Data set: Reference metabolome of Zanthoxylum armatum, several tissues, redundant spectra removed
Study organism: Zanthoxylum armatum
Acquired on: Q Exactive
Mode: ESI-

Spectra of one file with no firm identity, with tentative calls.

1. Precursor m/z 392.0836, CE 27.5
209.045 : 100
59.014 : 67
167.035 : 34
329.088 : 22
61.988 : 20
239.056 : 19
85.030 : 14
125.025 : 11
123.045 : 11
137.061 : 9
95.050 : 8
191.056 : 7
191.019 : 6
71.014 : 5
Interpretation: Fragments with one fitting formula: 125.025 C6H5O3-, 123.045 C7H7O2-, 95.050 C6H7O-, 85.030 C4H5O2-, 71.014 C3H3O2-, 59.014 C2H3O2-.

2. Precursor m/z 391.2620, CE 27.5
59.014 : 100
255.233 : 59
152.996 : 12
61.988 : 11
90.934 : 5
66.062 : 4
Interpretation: Fragments with one fitting formula: 59.014 C2H3O2-. Candidate ion formulas, none certain: C20H40O5P- 0.23.

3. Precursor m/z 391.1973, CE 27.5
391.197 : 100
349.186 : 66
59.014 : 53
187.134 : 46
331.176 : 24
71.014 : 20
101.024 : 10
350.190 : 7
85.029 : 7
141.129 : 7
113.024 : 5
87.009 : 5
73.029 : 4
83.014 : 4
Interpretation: Composition C18H31O9-; not identified further. Confidence 1.00.
Assigned peaks: 59.014 = C2H3O2-; 71.014 = C3H3O2-; 73.029 = C3H5O2-; 83.014 = C4H3O2-; 85.029 = C4H5O2-; 87.009 = C3H3O3-; 101.024 = C4H5O3-; 113.024 = C5H5O3-; 141.129 = C9H17O-; 187.134 = C10H19O3-; 331.176 = C16H27O7-; 391.197 = C18H31O9- precursor

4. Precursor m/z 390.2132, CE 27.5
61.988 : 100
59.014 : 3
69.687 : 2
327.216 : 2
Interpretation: Composition C18H32NO8-; not identified further. Confidence 0.98.

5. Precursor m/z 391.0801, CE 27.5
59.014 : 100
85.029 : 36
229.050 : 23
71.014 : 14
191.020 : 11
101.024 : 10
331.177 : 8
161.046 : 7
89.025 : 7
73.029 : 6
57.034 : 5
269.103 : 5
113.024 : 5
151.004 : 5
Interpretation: Best ion formula, uncertain: C16H20ClO9-. Confidence 0.51.
Assigned peaks: 57.034 = C3H5O-; 59.014 = C2H3O2-; 71.014 = C3H3O2-; 73.029 = C3H5O2-; 85.029 = C4H5O2-; 89.025 = C3H5O3-; 101.024 = C4H5O3-; 113.024 = C5H5O3-; 161.046 = C6H9O5-; 191.020 = C6H7O7-; 229.050 = C13H9O4-; 269.103 = C13H17O6-

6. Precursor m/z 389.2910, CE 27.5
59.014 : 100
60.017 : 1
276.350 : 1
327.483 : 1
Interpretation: Best ion formula, uncertain: C21H41O6-. Confidence 0.82.
Assigned peaks: 59.014 = C2H3O2-

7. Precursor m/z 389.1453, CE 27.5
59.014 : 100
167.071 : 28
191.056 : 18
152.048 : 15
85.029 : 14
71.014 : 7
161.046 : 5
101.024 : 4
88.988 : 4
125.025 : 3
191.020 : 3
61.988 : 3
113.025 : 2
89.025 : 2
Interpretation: [M+CH3COO]- of C15H22O8; a weak lead is COc1cc(CCO)ccc1OC1OC(CO)C(O)C(O)C1O or something close to it. Likely class: Organooxygen compounds. Confidence 0.59.
Assigned peaks: 59.014 = C2H3O2-; 71.014 = C3H3O2-; 85.029 = C4H5O2-; 101.024 = C4H5O3-; 152.048 = C8H8O3-•; 161.046 = C6H9O5-; 167.071 = C9H11O3-; 191.056 = C7H11O6-
Chance of each structure for C15H22O8 [M+CH3COO]-: 0.59 COc1cc(CCO)ccc1OC1OC(CO)C(O)C(O)C1O; 0.41 none of these

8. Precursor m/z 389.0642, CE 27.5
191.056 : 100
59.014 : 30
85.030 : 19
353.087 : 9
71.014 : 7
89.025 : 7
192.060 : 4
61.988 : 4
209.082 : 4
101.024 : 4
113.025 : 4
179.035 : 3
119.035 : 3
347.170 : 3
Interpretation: Tentatively Chlorogenic Acid, O=C(C=Cc1ccc(O)c(O)c1)OC1CC(O)(C(=O)O)CC(O)C1O (C16H18O9, [M+Cl]-). Likely class: Organooxygen compounds. Confidence 0.53.
Assigned peaks: 59.014 = C2H3O2-; 71.014 = C3H3O2-; 85.030 = C4H5O2-; 89.025 = C3H5O3-; 191.056 = C7H11O6-; 209.082 = C11H13O4-
Chance of each structure for C16H18O9 [M+Cl]-: 0.53 Chlorogenic Acid, O=C(C=Cc1ccc(O)c(O)c1)OC1CC(O)(C(=O)O)CC(O)C1O; 0.14 Cryptochlorogenic acid, O=C(C=Cc1ccc(O)c(O)c1)OC1C(O)CC(O)(C(=O)O)CC1O; 0.08 1-Caffeoylquinic acid, O=C(C=Cc1ccc(O)c(O)c1)OC1(C(=O)O)CC(O)C(O)C(O)C1; 0.07 O=C(C=Cc1ccc(O)c(O)c1)OC(=O)C1(O)CC(O)C(O)C(O)C1; 0.18 none of these

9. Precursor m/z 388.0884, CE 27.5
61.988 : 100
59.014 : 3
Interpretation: Best ion formula, uncertain: C15H18NO11-. Confidence 0.59.

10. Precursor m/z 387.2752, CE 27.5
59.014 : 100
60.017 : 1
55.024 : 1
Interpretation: Ion C21H39O6-, likely [M-H]- of C21H40O6; structure open. Confidence 0.74.
Assigned peaks: 59.014 = C2H3O2-

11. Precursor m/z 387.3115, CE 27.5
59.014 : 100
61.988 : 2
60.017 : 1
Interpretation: Best ion formula, uncertain: C22H43O5-. Confidence 0.81.
Assigned peaks: 59.014 = C2H3O2-

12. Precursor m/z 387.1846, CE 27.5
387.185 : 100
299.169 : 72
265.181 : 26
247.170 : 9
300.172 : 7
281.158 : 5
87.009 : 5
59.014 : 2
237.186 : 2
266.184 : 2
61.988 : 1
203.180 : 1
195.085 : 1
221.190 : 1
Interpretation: Fragments with one fitting formula: 87.009 C3H3O3-. Candidate ion formulas, none certain: C19H31O6S- 0.34.

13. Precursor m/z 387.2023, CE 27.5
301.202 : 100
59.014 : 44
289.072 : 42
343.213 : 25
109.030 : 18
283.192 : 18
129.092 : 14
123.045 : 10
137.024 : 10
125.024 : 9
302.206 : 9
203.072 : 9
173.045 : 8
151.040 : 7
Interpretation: Best ion formula, uncertain: C19H31O8-. Confidence 0.83.
Assigned peaks: 59.014 = C2H3O2-; 109.030 = C6H5O2-; 123.045 = C7H7O2-; 125.024 = C6H5O3-; 129.092 = C7H13O2-; 137.024 = C7H5O3-; 151.040 = C8H7O3-; 173.045 = C7H9O5-; 203.072 = C12H11O3-; 283.192 = C16H27O4-; 301.202 = C16H29O5-; 343.213 = C18H31O6-

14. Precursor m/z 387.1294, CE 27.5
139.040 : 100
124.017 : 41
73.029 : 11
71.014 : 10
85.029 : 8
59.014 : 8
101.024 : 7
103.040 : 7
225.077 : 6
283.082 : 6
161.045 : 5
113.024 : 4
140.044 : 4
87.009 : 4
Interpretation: Ion C17H23O10-, likely [M-H]- of C17H24O10; structure open. Confidence 0.77.
Assigned peaks: 59.014 = C2H3O2-; 71.014 = C3H3O2-; 73.029 = C3H5O2-; 85.029 = C4H5O2-; 101.024 = C4H5O3-; 103.040 = C4H7O3-; 113.024 = C5H5O3-; 124.017 = C6H4O3-•; 139.040 = C7H7O3-; 161.045 = C6H9O5-; 225.077 = C11H13O5-

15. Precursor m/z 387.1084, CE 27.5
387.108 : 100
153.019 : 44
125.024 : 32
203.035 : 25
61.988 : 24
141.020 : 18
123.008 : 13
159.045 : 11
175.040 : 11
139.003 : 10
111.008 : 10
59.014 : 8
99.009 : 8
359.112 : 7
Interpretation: Best ion formula, uncertain: C20H19O8-. Confidence 0.90.
Assigned peaks: 59.014 = C2H3O2-; 99.009 = C4H3O3-; 111.008 = C5H3O3-; 125.024 = C6H5O3-; 141.020 = C6H5O4-; 153.019 = C7H5O4-; 159.045 = C10H7O2-; 175.040 = C10H7O3-; 203.035 = C11H7O4-; 387.108 = C20H19O8- precursor

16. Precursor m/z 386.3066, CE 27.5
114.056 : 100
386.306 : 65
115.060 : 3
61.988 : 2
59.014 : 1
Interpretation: Ion C25H40NO2-, likely [M-H]- of C25H41NO2; structure open. Confidence 0.81.
Assigned peaks: 114.056 = C5H8NO2-; 386.306 = C25H40NO2- precursor
Chance of each structure for C25H41NO2 [M-H]-: 0.37 CC(=O)ON=C(C)CCC=C(C)CCC1C(C)=CCC2C(C)(C)CCCC12C; 0.63 none of these

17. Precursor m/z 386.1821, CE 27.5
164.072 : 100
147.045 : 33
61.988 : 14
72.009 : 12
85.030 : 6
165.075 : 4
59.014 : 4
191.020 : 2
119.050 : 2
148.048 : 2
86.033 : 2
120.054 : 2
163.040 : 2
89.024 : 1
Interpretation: Fragments with one fitting formula: 85.030 C4H5O2-, 72.009 C2H2NO2-.

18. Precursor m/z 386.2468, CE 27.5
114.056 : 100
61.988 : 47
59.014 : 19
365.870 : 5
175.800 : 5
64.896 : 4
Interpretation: Fragments with one fitting formula: 114.056 C5H8NO2-, 59.014 C2H3O2-. Candidate ion formulas, none certain: C20H37NO4P- 0.32.

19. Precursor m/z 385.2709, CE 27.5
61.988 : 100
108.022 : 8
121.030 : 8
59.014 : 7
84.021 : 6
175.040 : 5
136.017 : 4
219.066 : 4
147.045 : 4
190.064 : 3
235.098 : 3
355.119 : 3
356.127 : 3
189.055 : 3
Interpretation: Candidate ion formulas, none certain: C20H37N2O5- 0.53. Assuming C20H37N2O5-: assigned ions: 175.040 C10H7O3-, 121.030 C7H5O2-, 59.014 C2H3O2-.

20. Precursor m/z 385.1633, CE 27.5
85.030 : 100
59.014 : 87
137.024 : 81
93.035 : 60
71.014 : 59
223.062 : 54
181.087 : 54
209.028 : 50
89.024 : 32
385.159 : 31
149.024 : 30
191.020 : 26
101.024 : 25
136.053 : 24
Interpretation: Fragments with one fitting formula: 137.024 C7H5O3-, 101.024 C4H5O3-, 93.035 C6H5O-, 89.024 C3H5O3-, 85.030 C4H5O2-, 71.014 C3H3O2-, 59.014 C2H3O2-. Often a marker: 137.024 (hydroxybenzoate), 93.035 (phenolate), 89.024 (lactate); isomers are possible. Candidate ion formulas, none certain: C17H25N2O8- 0.10.

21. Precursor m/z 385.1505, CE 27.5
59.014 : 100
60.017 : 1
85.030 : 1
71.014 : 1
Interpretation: Best ion formula, uncertain: C18H25O9-. Confidence 0.84.
Assigned peaks: 59.014 = C2H3O2-

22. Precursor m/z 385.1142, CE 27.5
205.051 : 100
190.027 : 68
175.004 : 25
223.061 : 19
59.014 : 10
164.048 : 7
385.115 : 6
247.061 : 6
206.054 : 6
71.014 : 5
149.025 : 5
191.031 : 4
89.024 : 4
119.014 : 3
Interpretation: Ion C17H21O10-, likely [M-H]- of C17H22O10; structure open. Likely class: Cinnamic acids and derivatives. Confidence 1.00.
Assigned peaks: 59.014 = C2H3O2-; 71.014 = C3H3O2-; 89.024 = C3H5O3-; 149.025 = C8H5O3-; 190.027 = C10H6O4-•; 205.051 = C11H9O4-; 223.061 = C11H11O5-; 247.061 = C13H11O5-; 385.115 = C17H21O10- precursor
Chance of each structure for C17H22O10 [M-H]-: 0.08 Sinapoylhexoside, COc1cc(C=CC(=O)OC2OC(CO)C(O)C(O)C2O)cc(OC)c1O; 0.03 COc1cc(C=CC(=O)OC2C(CO)OC(O)C(O)C2O)cc(OC)c1O; 0.03 COc1cc(C=CC(=O)OC2C(O)OC(CO)C(O)C2O)cc(OC)c1O (in silico); 0.86 none of these

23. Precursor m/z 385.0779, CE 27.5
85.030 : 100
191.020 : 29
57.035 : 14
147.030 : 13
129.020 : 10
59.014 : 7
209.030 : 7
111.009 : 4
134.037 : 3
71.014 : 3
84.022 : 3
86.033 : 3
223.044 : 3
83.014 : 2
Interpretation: [M-H]- of C16H18O11, probably O-Feruloylgalactaric acid, COc1cc(C=CC(=O)OC(C(=O)O)C(O)C(O)C(O)C(=O)O)ccc1O. Likely class: Organooxygen compounds. Confidence 0.82.
Assigned peaks: 57.035 = C3H5O-; 59.014 = C2H3O2- acetate or sugar cross-ring ion; 85.030 = C4H5O2-; 129.020 = C5H5O4-; 147.030 = C5H7O5-; 191.020 = C6H7O7- (*C(C(=O)O)C(O)C(O)C(O)C(=O)O); 209.030 = C6H9O8- (*OC(C(=O)O)C(O)C(O)C(O)C(=O)O)
Chance of each structure for C16H18O11 [M-H]-: 0.82 O-Feruloylgalactaric acid, COc1cc(C=CC(=O)OC(C(=O)O)C(O)C(O)C(O)C(=O)O)ccc1O; 0.18 none of these

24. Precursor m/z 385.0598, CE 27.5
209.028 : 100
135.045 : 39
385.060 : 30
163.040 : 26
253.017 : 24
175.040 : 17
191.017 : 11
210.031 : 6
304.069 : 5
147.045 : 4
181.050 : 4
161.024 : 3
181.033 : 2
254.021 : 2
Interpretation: Neutral losses: C5H8O4 to 253.017, C6H8O6 to 209.028.

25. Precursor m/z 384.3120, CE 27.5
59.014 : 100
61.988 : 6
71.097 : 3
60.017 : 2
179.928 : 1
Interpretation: Best ion formula, uncertain: C22H42NO4-. Confidence 0.54.
Assigned peaks: 59.014 = C2H3O2-

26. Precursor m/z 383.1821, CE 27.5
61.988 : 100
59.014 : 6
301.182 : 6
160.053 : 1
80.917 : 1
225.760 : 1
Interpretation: Fragments with one fitting formula: 59.014 C2H3O2-. Candidate ion formulas, none certain: C18H27N2O7- 0.25.

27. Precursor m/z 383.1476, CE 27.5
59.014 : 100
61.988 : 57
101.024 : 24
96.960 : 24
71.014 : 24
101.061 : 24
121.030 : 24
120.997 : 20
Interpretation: Fragments with one fitting formula: 101.061 C5H9O2-, 101.024 C4H5O3-, 71.014 C3H3O2-, 59.014 C2H3O2-. Candidate ion formulas, none certain: C18H27N2O3S2- 0.15.

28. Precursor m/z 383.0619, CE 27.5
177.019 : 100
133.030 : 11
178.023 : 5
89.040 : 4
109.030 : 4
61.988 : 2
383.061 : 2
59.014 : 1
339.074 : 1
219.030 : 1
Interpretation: Ion C16H15O11-, likely [M-H]- of C16H16O11; structure open. Confidence 0.88.
Assigned peaks: 133.030 = C8H5O2-; 177.019 = C9H5O4-; 383.061 = C16H15O11- precursor

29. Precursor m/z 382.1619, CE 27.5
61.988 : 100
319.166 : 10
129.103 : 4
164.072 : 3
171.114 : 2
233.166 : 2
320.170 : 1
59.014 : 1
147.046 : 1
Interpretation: Candidate ion formulas, none certain: C17H24N3O7- 0.82.
